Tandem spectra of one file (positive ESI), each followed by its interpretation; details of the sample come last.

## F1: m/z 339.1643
strong (>30%): 226.0804 [C7H13N3NaO4+] 339.1649 [precursor]
medium (5-30%): 70.0655 [C4H8N+] 72.0811 [C4H10N+] 84.0446 [C4H6NO+] 84.0811 [C5H10N+] 86.0966 [C5H12N+] 110.0714 [C5H8N3+] 129.1022 [C6H13N2O+] 136.0758 [C8H10NO+] 155.0435 [C4H8N2NaO3+] 241.1148
weak (<5%): 60.0449 [C2H6NO+] 311.8166
-> Ion formula probably C13H24N4NaO5+. (p = 0.53). Elutes at 36 s.

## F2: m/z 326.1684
strong (>30%): 70.0656 [C4H8N+] 84.0809 [C5H10N+] 86.0965 [C5H12N+] 326.1688 [precursor]
medium (5-30%): 72.0812 [C4H10N+] 84.0444 [C4H6NO+] 110.0715 [C5H8N3+] 120.0806 [C8H10N+] 129.1021 [C6H13N2O+] 136.0756 [C8H10NO+] 212.0648 [C6H11N3NaO4+] 225.1208 [C9H18N2NaO3+] 227.1010 [C8H16N2NaO4+ loss of C5H9NO] 282.1428 [C11H21N3NaO4+ loss of C2H4O]
-> Ion formula probably C13H25N3NaO5+. (p = 0.80). Elutes at 37 s.

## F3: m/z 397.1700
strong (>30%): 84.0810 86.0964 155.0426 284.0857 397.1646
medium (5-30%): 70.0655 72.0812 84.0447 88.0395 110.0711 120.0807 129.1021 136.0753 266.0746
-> Low-mass fragments fit 120.0807 C8H10N+, 110.0711 C5H8N3+, 88.0395 C3H6NO2+, 86.0964 C5H12N+, 84.0810 C5H10N+, 84.0447 C4H6NO+, 72.0812 C4H10N+, 70.0655 C4H8N+. Possible markers: 120.0807 (phenylalanine immonium), 110.0711 (histidine immonium), 86.0964 (leucine or isoleucine immonium). Elutes at 37 s.

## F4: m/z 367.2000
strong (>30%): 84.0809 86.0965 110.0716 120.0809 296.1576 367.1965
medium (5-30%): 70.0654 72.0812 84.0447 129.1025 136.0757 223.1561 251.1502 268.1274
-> Low-mass fragments fit 136.0757 C8H10NO+, 129.1025 C6H13N2O+, 120.0809 C8H10N+, 110.0716 C5H8N3+, 86.0965 C5H12N+, 84.0809 C5H10N+, 84.0447 C4H6NO+, 72.0812 C4H10N+, 70.0654 C4H8N+. Possible markers: 120.0809 (phenylalanine immonium), 110.0716 (histidine immonium), 86.0965 (leucine or isoleucine immonium). Elutes at 38 s.

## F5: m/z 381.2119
strong (>30%): 252.0728 [C9H13N2NaO5+•]
medium (5-30%): 70.0654 [C4H8N+] 72.0811 [C4H10N+] 84.0445 [C4H6NO+] 86.0965 [C5H12N+] 110.0716 [C5H8N3+] 120.0808 [C8H10N+] 136.0758 [C8H10NO+] 162.0777 206.0673 215.1396 [C10H19N2O3+] 234.0633 270.1048 312.1534 [C12H23N3NaO5+ loss of C4H7N]
-> Ion formula probably C16H30N4NaO5+. This scan alone may not settle the call. (p = 0.61). Elutes at 38 s.

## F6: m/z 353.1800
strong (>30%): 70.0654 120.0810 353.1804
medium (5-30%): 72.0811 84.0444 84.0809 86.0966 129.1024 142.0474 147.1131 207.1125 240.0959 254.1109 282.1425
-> Low-mass fragments fit 147.1131 C6H15N2O2+, 129.1024 C6H13N2O+, 120.0810 C8H10N+, 86.0966 C5H12N+, 84.0809 C5H10N+, 84.0444 C4H6NO+, 72.0811 C4H10N+, 70.0654 C4H8N+. Possible markers: 120.0810 (phenylalanine immonium), 86.0966 (leucine or isoleucine immonium), 84.0809 (lysine or pipecolate immonium). Elutes at 38 s.

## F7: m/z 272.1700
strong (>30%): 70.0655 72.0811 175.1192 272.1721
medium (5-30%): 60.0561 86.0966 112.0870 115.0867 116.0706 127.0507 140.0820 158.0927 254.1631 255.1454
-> Low-mass fragments fit 158.0927 C6H12N3O2+, 140.0820 C6H10N3O+, 115.0867 C5H11N2O+, 112.0870 C5H10N3+, 86.0966 C5H12N+, 72.0811 C4H10N+, 70.0655 C4H8N+. Possible markers: 86.0966 (leucine or isoleucine immonium), 70.0655 (proline immonium). Elutes at 39 s.

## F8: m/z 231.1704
strong (>30%): 72.0811 [C4H10N+] 85.0286 [C4H5O2+] 86.0966 [C5H12N+]
medium (5-30%): 132.1021 [C6H14NO2+ loss of C5H9NO] 173.0812 231.1705 [precursor]
weak (<5%): 55.0548 60.0813 69.0703 70.0655 84.9601 87.0998 118.0861 185.1648
-> Likely formula C11H22N2O3 ([M+H]+, ion C11H23N2O3+). (p = 0.97). Elutes at 39 s.
Ranked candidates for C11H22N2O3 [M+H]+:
Valylleucine, CC(C)CC(NC(=O)C(N)C(C)C)C(=O)O: 18%
ValylIsoleucine, CCC(C)C(NC(=O)C(N)C(C)C)C(=O)O: 8%
not listed: 74%

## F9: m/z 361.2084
strong (>30%): 70.0655 [C4H8N+] 72.0812 [C4H10N+] 74.0603 [C3H8NO+] 84.0809 [C5H10N+] 86.0967 [C5H12N+]
medium (5-30%): 84.0446 [C4H6NO+] 119.0818 [C4H11N2O2+] 129.1018 [C6H13N2O+] 132.1023 [C6H14NO2+] 147.1131 [C6H15N2O2+] 185.1653 [C10H21N2O+] 187.1446 [C9H19N2O2+] 195.0762 [C9H11N2O3+] 230.1141 [C9H16N3O4+]
-> Ion formula probably C15H29N4O6+. (p = 0.56). Elutes at 40 s.

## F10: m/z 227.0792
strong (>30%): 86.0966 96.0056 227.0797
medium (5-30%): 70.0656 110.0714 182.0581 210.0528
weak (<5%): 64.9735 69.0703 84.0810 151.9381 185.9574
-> The ion is C11H12N2NaO2+. Elutes at 42 s.

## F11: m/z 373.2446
strong (>30%): 84.0809 [C5H10N+] 86.0966 [C5H12N+] 129.1024 [C6H13N2O+]
medium (5-30%): 70.0654 [C4H8N+] 72.0811 [C4H10N+] 84.0446 [C4H6NO+] 102.0550 [C4H8NO2+] 120.0808 [C8H10N+] 130.0499 [C5H8NO3+] 130.0864 [C6H12NO2+] 147.0768 [C5H11N2O3+] 147.1129 [C6H15N2O2+] 260.1973 [C12H26N3O3+] 373.2452 [precursor]
-> Tentatively Ile-Ile-Gln, CCC(C)C(N)C(=O)NC(C(=O)NC(CCC(N)=O)C(=O)O)C(C)CC or a related isomer (C17H32N4O5, [M+H]+). (p = 0.52). Elutes at 43 s.
Ranked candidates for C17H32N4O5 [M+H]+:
Ile-Ile-Gln, CCC(C)C(N)C(=O)NC(C(=O)NC(CCC(N)=O)C(=O)O)C(C)CC: 16%
Ile-Leu-Gln, CCC(C)C(N)C(=O)NC(CC(C)C)C(=O)NC(CCC(N)=O)C(=O)O: 5%
Leu-Ile-Gln, CCC(C)C(NC(=O)C(N)CC(C)C)C(=O)NC(CCC(N)=O)C(=O)O: 4%
Leu-Leu-Gln, CC(C)CC(N)C(=O)NC(CC(C)C)C(=O)NC(CCC(N)=O)C(=O)O: 4%
not listed: 71%

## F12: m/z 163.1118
strong (>30%): 121.0649 [C8H9O+ loss of C3H6] 163.1117 [precursor]
medium (5-30%): 80.9452 103.0388 105.0337 [C7H5O+ loss of C4H10] 116.9663 122.0687 139.9824
weak (<5%): 72.9027 92.0576 104.0122 107.0852 116.9970 120.0890
-> Likely formula C11H14O ([M+H]+, ion C11H15O+). (p = 0.89). Elutes at 44 s.
Ranked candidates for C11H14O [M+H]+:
4'-Isopropylacetophenone, CC(=O)c1ccc(C(C)C)cc1: 44%
not listed: 56%

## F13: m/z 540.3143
strong (>30%): 124.0871 [C6H10N3+] 136.0760 [C8H10NO+] 209.1037 [C9H13N4O2+]
medium (5-30%): 72.0811 [C4H10N+] 181.1087 [C8H13N4O+] 304.1764 322.1875 421.2562 [C20H33N6O4+] 540.3129 [precursor]
weak (<5%): 83.0605 86.0967 112.9047 152.0820 348.1201
-> Likely formula C24H41N7O7 ([M+H]+, ion C24H42N7O7+). This scan alone may not settle the call. (p = 0.84). Elutes at 47 s.

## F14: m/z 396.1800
strong (>30%): 120.0809 [C8H10N+] 249.1237 [C13H17N2O3+]
medium (5-30%): 72.0811 [C4H10N+] 86.0966 [C5H12N+] 102.0553 [C4H8NO2+] 130.0865 [C6H12NO2+] 186.0916 [C12H12NO+] 277.1180 [C14H17N2O4+] 396.1842 [precursor]
weak (<5%): 70.0654 [C4H8N+] 74.0602 [C3H8NO+] 84.0449 [C4H6NO+] 84.0808 [C5H10N+] 88.0394 [C3H6NO2+]
-> Ion formula probably C15H30N3O7S+. Another ion of the same compound would help confirm this. (p = 0.54). Elutes at 49 s.

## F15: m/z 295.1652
strong (>30%): 86.0966 [C5H12N+]
medium (5-30%): 120.0808 [C8H10N+] 136.0761 [C8H10NO+] 182.0819 [C9H12NO3+]
weak (<5%): 70.0655 [C4H8N+] 72.0808 84.0444 84.0812 [C5H10N+] 129.1025 [C6H13N2O+] 166.0875 187.9479 211.1046 231.1148 272.0577
-> Tentatively H-Leu-Tyr-OH, CC(C)CC(N)C(=O)NC(Cc1ccc(O)cc1)C(=O)O or a related isomer (C15H22N2O4, [M+H]+). (p = 0.55). Elutes at 54 s.
Ranked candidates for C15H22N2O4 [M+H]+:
H-Leu-Tyr-OH, CC(C)CC(N)C(=O)NC(Cc1ccc(O)cc1)C(=O)O: 55%
Ile-Tyr, CCC(C)C(N)C(=O)NC(Cc1ccc(O)cc1)C(=O)O: 11%
not listed: 34%

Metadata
Organism or sample type: Mus musculus
Acquired on: Q Exactive
Preparation in this study: Tissue extracted with methanol-water (1:1), sulfadimethoxine internal standard; reverse phase C18 LC-MS/MS on Q Exactive, positive electrospray.
This injection: extract: methanol-water (1:1); material: ileum; method: reverse phase C18, positive ESI, Q Exactive
Dataset: ABX 3D Mouse Plates 1-16
